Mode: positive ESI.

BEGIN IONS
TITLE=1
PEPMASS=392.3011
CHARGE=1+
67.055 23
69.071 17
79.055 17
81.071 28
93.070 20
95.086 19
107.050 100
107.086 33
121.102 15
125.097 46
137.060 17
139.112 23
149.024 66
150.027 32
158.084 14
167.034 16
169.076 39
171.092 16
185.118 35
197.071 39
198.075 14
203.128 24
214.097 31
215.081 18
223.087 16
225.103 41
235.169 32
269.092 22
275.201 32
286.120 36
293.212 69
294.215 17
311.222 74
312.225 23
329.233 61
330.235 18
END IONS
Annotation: Best ion formula, uncertain: C20H42NO6+. Retention time: 12.3 min.

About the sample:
Sample origin: Cyrtopodium glutiniferum
Instrument: Q Exactive Plus
Preparation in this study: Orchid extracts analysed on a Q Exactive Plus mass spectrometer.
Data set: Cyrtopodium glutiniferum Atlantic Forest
